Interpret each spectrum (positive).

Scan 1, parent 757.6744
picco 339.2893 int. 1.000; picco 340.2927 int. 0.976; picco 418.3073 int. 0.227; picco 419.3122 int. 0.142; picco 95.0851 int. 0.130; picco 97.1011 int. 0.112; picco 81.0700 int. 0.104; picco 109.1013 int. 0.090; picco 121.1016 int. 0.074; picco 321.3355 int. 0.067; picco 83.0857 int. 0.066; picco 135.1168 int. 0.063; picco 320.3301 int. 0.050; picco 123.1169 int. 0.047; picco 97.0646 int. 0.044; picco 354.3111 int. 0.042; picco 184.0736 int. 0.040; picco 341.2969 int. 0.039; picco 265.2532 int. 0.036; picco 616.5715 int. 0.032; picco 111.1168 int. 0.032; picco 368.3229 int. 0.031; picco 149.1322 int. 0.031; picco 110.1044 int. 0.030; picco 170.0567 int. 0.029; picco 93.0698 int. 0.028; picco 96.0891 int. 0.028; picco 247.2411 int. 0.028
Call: Reads as siloxane background ion. This scan alone may not settle the call. Estimated probability 0.93. The spectrum may be mixed. Retention time: 16.5 min. Energy setting: 30.

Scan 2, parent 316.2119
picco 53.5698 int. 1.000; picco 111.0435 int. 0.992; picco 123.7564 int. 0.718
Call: Ion formula C16H30NO5+; adduct and structure open. This scan alone may not settle the call. Much of the strong signal is not assigned to this ion. The spectrum may be mixed. Retention time: 16.5 min. Energy setting: 30.

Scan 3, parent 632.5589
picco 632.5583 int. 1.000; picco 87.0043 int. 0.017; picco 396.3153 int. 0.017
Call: Tentatively the lipid Cer 38:1;O3 (C38H75NO4, [M+Na]+). Another ion of the same compound would help confirm this. Estimated probability 0.67. Retention time: 16.5 min. Energy setting: 30.

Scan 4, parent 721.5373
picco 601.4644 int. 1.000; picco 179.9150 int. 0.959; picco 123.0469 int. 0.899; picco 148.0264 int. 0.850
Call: Ion formula C41H78KO7+; adduct and structure open. Another ion of the same compound would help confirm this. Much of the strong signal is not assigned to this ion. Retention time: 16.5 min. Energy setting: 30.

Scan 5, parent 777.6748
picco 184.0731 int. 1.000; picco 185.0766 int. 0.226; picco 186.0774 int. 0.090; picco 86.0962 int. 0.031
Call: Lipid SM 39:0;O2 (C44H91N2O6P, [M+H]+); chains and positions are not fixed. The selected precursor is its M+2 isotope peak. Estimated probability 0.92. Retention time: 16.5 min. Energy setting: 30.

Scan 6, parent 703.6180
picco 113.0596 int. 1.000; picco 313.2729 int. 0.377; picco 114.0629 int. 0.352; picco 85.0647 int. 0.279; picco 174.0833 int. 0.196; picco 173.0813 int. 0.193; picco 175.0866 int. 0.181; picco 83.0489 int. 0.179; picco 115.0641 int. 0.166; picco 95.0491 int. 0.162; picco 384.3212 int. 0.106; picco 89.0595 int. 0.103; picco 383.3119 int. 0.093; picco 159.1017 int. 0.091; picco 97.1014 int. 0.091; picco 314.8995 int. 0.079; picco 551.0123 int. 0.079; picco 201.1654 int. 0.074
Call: Low-mass fragments fit 113.0596 C6H9O2+, 95.0491 C6H7O+, 89.0595 C4H9O2+, 85.0647 C5H9O+, 83.0489 C5H7O+. Retention time: 16.5 min. Energy setting: 30.

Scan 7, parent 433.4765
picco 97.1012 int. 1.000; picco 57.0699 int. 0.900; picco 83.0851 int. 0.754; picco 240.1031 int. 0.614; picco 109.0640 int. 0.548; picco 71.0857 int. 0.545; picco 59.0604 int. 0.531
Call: Best ion formula, uncertain: C31H61+. This scan alone may not settle the call. Estimated probability 0.70. The spectrum may be mixed. Retention time: 16.5 min. Energy setting: 30.

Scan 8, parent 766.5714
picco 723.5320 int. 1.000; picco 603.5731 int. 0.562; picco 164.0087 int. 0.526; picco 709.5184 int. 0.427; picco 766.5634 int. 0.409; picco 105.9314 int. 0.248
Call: Best ion formula, uncertain: C42H82NNaO7P+. This scan alone may not settle the call. Retention time: 16.5 min. Energy setting: 30.

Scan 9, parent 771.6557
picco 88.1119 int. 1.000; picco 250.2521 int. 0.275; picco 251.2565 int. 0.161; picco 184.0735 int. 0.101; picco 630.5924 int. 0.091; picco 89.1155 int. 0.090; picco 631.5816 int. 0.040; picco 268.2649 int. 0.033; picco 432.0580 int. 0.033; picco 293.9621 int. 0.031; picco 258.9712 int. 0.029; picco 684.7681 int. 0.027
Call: Probably HexCer 39:1;O2, C45H87NO8, as [M+H]+. The selected precursor is its M+1 isotope peak. Estimated probability 0.81. The spectrum may be mixed. Retention time: 16.5 min. Energy setting: 30.

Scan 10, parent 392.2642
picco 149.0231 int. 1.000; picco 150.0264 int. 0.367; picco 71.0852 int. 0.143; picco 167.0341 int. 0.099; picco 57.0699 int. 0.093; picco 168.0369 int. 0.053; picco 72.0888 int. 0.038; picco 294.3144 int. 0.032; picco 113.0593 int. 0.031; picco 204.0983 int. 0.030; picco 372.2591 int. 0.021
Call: Best ion formula, uncertain: C19H38NO7+. Another ion of the same compound would help confirm this. Estimated probability 0.64. The spectrum may be mixed. Retention time: 16.5 min. Energy setting: 30.

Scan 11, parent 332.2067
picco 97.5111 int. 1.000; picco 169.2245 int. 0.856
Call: Best ion formula, uncertain: C16H30NO6+. This scan alone may not settle the call. Much of the strong signal is not assigned to this ion. Retention time: 16.5 min. Energy setting: 30.

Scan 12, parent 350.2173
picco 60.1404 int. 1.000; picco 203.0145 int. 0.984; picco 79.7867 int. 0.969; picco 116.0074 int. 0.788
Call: Best ion formula, uncertain: C16H32NO7+. This scan alone may not settle the call. Much of the strong signal is not assigned to this ion. Retention time: 16.5 min. Energy setting: 30.

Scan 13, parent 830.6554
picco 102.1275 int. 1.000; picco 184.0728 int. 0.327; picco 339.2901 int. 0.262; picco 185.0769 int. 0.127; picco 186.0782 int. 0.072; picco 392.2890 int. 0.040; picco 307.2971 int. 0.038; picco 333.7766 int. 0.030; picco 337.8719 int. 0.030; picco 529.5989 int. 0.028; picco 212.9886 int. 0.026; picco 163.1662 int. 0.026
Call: Best ion formula, uncertain: C47H91NO8P+. Retention time: 16.5 min. Energy setting: 30.

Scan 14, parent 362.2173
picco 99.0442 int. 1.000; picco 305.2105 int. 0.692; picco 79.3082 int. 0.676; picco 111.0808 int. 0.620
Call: Best ion formula, uncertain: C17H32NO7+. This scan alone may not settle the call. Estimated probability 0.78. Retention time: 16.5 min. Energy setting: 30.

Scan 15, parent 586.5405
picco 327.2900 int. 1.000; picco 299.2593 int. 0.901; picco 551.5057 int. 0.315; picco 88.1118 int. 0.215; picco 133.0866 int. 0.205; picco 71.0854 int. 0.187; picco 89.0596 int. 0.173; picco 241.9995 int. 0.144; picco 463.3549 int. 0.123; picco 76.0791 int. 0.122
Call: Ion formula C35H72NO5+; adduct and structure open. Retention time: 16.5 min. Energy setting: 30.

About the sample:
Species: Caenorhabditis elegans
Instrument: Thermo Orbitrap ID-X Tribrid
This injection: medium: NGM plates with OP50, 51 mM NaCl; genotype: wild type; method: positive mode lipidomics, C18; material: whole worms (day 1 adults); time: day 1 adult; sample source: C.Elegans tissue
Data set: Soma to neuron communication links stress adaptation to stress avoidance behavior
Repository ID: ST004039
